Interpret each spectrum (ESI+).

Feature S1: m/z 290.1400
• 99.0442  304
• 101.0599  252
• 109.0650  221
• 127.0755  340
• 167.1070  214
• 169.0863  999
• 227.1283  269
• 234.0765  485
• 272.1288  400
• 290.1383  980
Tentative composition C16H20NO4+. Estimated probability 0.74. Eluted at 214 s.
Peaks: 290.1383 = precursor; 272.1288 = C16H18NO3+ (H2O lost); 234.0765 = C12H12NO4+ (C4H8 lost); 169.0863 = C9H13O3+; 167.1070 = C10H15O2+; 127.0755 = C7H11O2+; 109.0650 = C7H9O+; 101.0599 = C5H9O2+; 99.0442 = C5H7O2+

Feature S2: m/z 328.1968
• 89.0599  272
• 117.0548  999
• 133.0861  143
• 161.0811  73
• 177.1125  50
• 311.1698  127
Likely COC(=O)COCCOCCOCCOCCOCCO (C13H26O8, [M+NH4]+). Likely class: Carboxylic acids and derivatives. Estimated probability 0.73. Eluted at 222 s.
Peaks: 311.1698 = C13H27O8+ (NH3 lost); 177.1125 = C8H17O4+ from *CCOCCOCCOCCO; 161.0811 = C7H13O4+; 133.0861 = C6H13O3+ from *CCOCCOCCO; 117.0548 = C5H9O3+; 89.0599 = C4H9O2+ from *CCOCCO
Chance of each structure for C13H26O8 [M+NH4]+: COC(=O)COCCOCCOCCOCCOCCO 73%; something else 27%

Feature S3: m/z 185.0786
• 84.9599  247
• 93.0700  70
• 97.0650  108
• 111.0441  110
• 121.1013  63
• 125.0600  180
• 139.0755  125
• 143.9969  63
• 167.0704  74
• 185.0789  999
Ion formula C7H14NaO4+; adduct and structure open. This ion alone may not settle the call. Eluted at 224 s.

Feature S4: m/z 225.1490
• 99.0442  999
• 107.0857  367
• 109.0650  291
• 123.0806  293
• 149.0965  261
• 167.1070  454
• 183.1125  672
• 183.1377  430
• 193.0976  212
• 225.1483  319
Ion C13H21O3+, likely [M+H]+ of C13H20O3; structure open. Estimated probability 0.79. Eluted at 216 s.
Peaks: 225.1483 = precursor; 183.1377 = C11H19O2+ (C2H2O lost); 167.1070 = C10H15O2+ (C3H6O lost); 149.0965 = C10H13O+ (C3H8O2 lost); 123.0806 = C8H11O+; 109.0650 = C7H9O+; 107.0857 = C8H11+; 99.0442 = C5H7O2+

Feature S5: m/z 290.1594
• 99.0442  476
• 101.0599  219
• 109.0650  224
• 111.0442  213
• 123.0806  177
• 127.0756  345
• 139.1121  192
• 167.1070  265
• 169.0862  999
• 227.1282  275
Ion C13H24NO6+, likely [M+NH4]+ of C13H20O6; structure open. Estimated probability 0.89. Eluted at 215 s.
Peaks: 227.1282 = C12H19O4+ (CH5NO2 lost); 169.0862 = C9H13O3+; 167.1070 = C10H15O2+; 139.1121 = C9H15O+; 127.0756 = C7H11O2+; 123.0806 = C8H11O+; 111.0442 = C6H7O2+; 109.0650 = C7H9O+; 101.0599 = C5H9O2+; 99.0442 = C5H7O2+
Chance of each structure for C13H20O6 [M+NH4]+: 6,8-dioxotridecanedioic acid, O=C(O)CCCCC(=O)CC(=O)CCCCC(=O)O 5%; CCC1CC(=O)OC(C)CC(=O)OC(C)CC(=O)O1 3%; CC(C)(CC(=O)CC(=O)CC(C)(C)C(=O)O)C(=O)O (in silico) 3%; something else 89%

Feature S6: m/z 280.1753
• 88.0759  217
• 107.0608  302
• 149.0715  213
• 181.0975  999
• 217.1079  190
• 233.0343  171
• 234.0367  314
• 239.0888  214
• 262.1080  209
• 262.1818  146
By mass alone: 107.0608 C6H7N2+, 88.0759 C4H10NO+. Eluted at 206 s.

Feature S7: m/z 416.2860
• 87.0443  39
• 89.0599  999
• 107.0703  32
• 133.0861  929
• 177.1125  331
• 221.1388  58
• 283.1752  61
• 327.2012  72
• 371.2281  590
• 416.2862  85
Ion C18H42NO9+, likely [M+NH4]+ of C18H38O9; structure open. Estimated probability 0.84. Eluted at 211 s.
Peaks: 416.2862 = precursor; 371.2281 = C16H35O9+ (C2H7N lost); 327.2012 = C14H31O8+ (C4H11NO lost); 283.1752 = C12H27O7+; 221.1388 = C10H21O5+; 177.1125 = C8H17O4+; 133.0861 = C6H13O3+; 89.0599 = C4H9O2+
Chance of each structure for C18H38O9 [M+NH4]+: 3,6,9,12,15,18,21,24-octaoxahexacosan-1-ol, CCOCCOCCOCCOCCOCCOCCOCCOCCO 41%; something else 59%

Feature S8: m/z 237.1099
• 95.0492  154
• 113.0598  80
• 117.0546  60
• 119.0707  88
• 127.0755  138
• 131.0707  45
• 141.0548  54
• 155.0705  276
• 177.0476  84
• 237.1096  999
Ion C11H18NaO4+, likely [M+Na]+ of C11H18O4; structure open. Estimated probability 0.81. Eluted at 210 s.
Peaks: 237.1096 = precursor; 155.0705 = C8H11O3+ (C3H7NaO lost); 141.0548 = C7H9O3+ (C4H9NaO lost); 131.0707 = C6H11O3+; 127.0755 = C7H11O2+; 119.0707 = C5H11O3+; 117.0546 = C5H9O3+; 113.0598 = C6H9O2+; 95.0492 = C6H7O+

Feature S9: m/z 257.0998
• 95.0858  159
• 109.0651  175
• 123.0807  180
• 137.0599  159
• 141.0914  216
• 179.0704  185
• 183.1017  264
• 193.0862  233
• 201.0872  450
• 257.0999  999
By mass alone: 141.0914 C8H13O2+, 95.0858 C7H11+. Eluted at 209 s.

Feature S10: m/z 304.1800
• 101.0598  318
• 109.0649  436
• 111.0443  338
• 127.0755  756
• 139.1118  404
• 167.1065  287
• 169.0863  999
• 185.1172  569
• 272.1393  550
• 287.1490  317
By mass alone: 139.1118 C9H15O+, 127.0755 C7H11O2+, 111.0443 C6H7O2+, 109.0649 C7H9O+, 101.0598 C5H9O2+. Eluted at 212 s.

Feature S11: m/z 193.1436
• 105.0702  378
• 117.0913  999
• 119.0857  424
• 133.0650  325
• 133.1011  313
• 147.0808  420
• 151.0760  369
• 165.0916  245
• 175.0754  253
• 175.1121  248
Ion C9H21O4+, likely [M+H]+ of C9H20O4; structure open. Eluted at 206 s.

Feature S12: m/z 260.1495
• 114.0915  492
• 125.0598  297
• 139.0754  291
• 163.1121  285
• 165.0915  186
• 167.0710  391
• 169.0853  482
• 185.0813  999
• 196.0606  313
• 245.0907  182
Ion C12H22NO5+, likely [M+H]+ of C12H21NO5; structure open. This scan alone may not settle the call. Estimated probability 0.77. Eluted at 221 s.
Peaks: 185.0813 = C9H13O4+ (C3H9NO lost); 169.0853 = C9H13O3+ (C3H9NO2 lost); 167.0710 = C9H11O3+ (C3H11NO2 lost); 165.0915 = C10H13O2+ (C2H9NO3 lost); 163.1121 = C11H15O+ (CH7NO4 lost); 139.0754 = C8H11O2+; 125.0598 = C7H9O2+; 114.0915 = C6H12NO+
Chance of each structure for C12H21NO5 [M+H]+: 6-(5-carboxypentylamino)-6-oxohexanoic acid, O=C(O)CCCCCNC(=O)CCCCC(=O)O 13%; something else 87%

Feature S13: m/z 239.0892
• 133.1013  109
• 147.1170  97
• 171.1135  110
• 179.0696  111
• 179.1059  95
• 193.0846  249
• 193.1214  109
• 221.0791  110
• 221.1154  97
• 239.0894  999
Tentative composition C10H16NaO5+. Estimated probability 0.81. Eluted at 216 s.
Peaks: 239.0894 = precursor; 221.0791 = C10H14NaO4+ (H2O lost); 193.0846 = C9H14NaO3+ (CH2O2 lost); 179.0696 = C10H11O3+ (H5NaO2 lost)

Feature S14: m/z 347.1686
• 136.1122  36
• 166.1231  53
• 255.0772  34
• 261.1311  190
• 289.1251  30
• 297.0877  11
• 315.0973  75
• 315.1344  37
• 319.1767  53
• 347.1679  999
By mass alone: 166.1231 C10H16NO+, 136.1122 C9H14N+. Eluted at 225 s.

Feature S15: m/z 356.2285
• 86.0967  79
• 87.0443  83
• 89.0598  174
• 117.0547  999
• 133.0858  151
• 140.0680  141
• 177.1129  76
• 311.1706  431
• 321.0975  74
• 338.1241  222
Ion C15H34NO8+, likely [M+NH4]+ of C15H30O8; structure open. This scan alone may not settle the call. Estimated probability 0.90. Eluted at 224 s.
Peaks: 311.1706 = C13H27O8+ (C2H7N lost); 177.1129 = C8H17O4+; 133.0858 = C6H13O3+; 117.0547 = C5H9O3+; 89.0598 = C4H9O2+; 87.0443 = C4H7O2+

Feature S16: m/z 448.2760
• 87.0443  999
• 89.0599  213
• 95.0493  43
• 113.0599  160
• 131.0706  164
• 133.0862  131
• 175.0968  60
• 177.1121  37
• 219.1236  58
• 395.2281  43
Tentative composition C18H42NO11+. Estimated probability 0.66. Eluted at 213 s.
Peaks: 395.2281 = C18H35O9+ (2 H2O + NH3 lost); 219.1236 = C10H19O5+; 175.0968 = C8H15O4+; 133.0862 = C6H13O3+; 131.0706 = C6H11O3+; 113.0599 = C6H9O2+; 95.0493 = C6H7O+; 89.0599 = C4H9O2+; 87.0443 = C4H7O2+

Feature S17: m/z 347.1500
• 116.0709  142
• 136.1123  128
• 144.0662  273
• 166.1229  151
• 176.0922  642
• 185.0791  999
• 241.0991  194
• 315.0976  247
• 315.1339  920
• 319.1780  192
By mass alone: 166.1229 C10H16NO+, 144.0662 C6H10NO3+, 136.1123 C9H14N+, 116.0709 C5H10NO2+. Eluted at 218 s.

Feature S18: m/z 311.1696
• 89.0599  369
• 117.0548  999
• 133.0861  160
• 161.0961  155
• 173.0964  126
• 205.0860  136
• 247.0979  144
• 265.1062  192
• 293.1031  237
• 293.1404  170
Tentatively COC(=O)COCCOCCOCCOCCOCCO or a related isomer (C13H26O8, [M+H]+). Estimated probability 0.50. Eluted at 224 s.
Peaks: 161.0961 = C11H13O+; 133.0861 = C6H13O3+; 117.0548 = C5H9O3+; 89.0599 = C4H9O2+
Chance of each structure for C13H26O8 [M+H]+: COC(=O)COCCOCCOCCOCCOCCO 20%; something else 80%

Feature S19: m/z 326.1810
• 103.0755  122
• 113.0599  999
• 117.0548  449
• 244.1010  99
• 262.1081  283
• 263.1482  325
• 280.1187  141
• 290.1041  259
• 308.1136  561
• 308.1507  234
Tentative composition C13H28NO8+. This scan alone may not settle the call. Eluted at 205 s.

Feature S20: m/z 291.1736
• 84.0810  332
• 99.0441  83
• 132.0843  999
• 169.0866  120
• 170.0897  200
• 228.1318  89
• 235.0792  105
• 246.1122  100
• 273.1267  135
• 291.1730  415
Ion C13H27N2O3S+, likely [M+H]+ of C13H26N2O3S; structure open. Likely class: Carboxylic acids and derivatives. This scan alone may not settle the call. Estimated probability 0.92. Eluted at 214 s.
Peaks: 291.1730 = precursor; 169.0866 = C9H13O3+; 132.0843 = C6H14NS+; 99.0441 = C5H7O2+; 84.0810 = C5H10N+

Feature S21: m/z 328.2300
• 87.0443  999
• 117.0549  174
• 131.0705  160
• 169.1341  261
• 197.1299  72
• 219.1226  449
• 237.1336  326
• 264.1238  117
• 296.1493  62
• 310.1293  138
By mass alone: 117.0549 C5H9O3+, 87.0443 C4H7O2+. Eluted at 218 s.

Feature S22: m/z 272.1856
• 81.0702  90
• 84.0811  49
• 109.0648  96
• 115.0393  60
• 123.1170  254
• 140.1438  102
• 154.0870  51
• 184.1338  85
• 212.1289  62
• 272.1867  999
Tentative composition C14H26NO4+. This ion alone may not settle the call. Estimated probability 0.52. Eluted at 207 s.
Peaks: 272.1867 = precursor; 212.1289 = C11H18NO3+ (C3H8O lost); 184.1338 = C10H18NO2+ (C4H8O2 lost); 154.0870 = C8H12NO2+; 123.1170 = C9H15+; 115.0393 = C5H7O3+; 109.0648 = C7H9O+; 81.0702 = C6H9+

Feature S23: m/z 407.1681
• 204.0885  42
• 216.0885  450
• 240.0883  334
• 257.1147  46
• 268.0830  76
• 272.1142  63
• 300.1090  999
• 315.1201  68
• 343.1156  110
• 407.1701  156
No annotation. Eluted at 205 s.

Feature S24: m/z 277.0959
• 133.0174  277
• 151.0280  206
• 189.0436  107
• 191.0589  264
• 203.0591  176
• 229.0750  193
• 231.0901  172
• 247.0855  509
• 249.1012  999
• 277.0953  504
Probably not a sample metabolite as such: calcium adduct ion, CaC10H21O6+. Estimated probability 0.95. Eluted at 204 s.

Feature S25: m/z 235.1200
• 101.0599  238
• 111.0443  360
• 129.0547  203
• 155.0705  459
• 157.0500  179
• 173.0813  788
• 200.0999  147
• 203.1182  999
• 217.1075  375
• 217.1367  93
By mass alone: 173.0813 C8H13O4+, 101.0599 C5H9O2+. Eluted at 207 s.

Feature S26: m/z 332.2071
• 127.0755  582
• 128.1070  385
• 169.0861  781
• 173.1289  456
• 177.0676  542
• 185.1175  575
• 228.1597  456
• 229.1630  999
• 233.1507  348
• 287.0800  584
Tentative composition C16H30NO6+. This scan alone may not settle the call. Estimated probability 0.81. Eluted at 209 s.
Peaks: 228.1597 = C12H22NO3+; 185.1175 = C10H17O3+; 169.0861 = C9H13O3+; 127.0755 = C7H11O2+

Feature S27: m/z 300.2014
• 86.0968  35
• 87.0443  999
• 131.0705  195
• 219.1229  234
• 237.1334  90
Tentatively Hexaethylene glycol, OCCOCCOCCOCCOCCOCCO or a related isomer (C12H26O7, [M+NH4]+). Estimated probability 0.61. Eluted at 218 s.
Peaks: 237.1334 = C10H21O6+ (C2H9NO lost); 219.1229 = C10H19O5+ (C2H11NO2 lost); 131.0705 = C6H11O3+; 87.0443 = C4H7O2+
Chance of each structure for C12H26O7 [M+NH4]+: Hexaethylene glycol, OCCOCCOCCOCCOCCOCCO 30%; something else 70%

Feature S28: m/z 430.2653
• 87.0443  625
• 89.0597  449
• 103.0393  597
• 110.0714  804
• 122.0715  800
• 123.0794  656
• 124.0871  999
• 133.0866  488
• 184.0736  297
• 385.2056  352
Ion formula C18H40NO10+; adduct and structure open. This scan alone may not settle the call. Eluted at 217 s.

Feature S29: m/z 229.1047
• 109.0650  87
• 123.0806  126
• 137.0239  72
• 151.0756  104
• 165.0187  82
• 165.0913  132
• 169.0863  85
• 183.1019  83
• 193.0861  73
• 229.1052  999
Ion C9H18NaO5+, likely [M+Na]+ of C9H18O5; structure open. Estimated probability 0.75. Eluted at 226 s.
Peaks: 229.1052 = precursor; 169.0863 = C9H13O3+ (H5NaO2 lost); 151.0756 = C9H11O2+ (H7NaO3 lost); 123.0806 = C8H11O+; 109.0650 = C7H9O+

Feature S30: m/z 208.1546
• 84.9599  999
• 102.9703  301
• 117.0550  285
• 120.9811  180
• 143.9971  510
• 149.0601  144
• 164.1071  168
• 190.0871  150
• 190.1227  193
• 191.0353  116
Tentative composition C9H22NO4+. The call may need more than this one scan. Much of the strong signal is not assigned to this ion. Eluted at 221 s.

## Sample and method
Organism or sample type: Pseudo-nitzschia galaxiae
Mass spectrometer: Q-Exactive
Material: culture dissolved organic matter
Extract: unfiltered
Data set: Pseudonitzschia Metabolomes
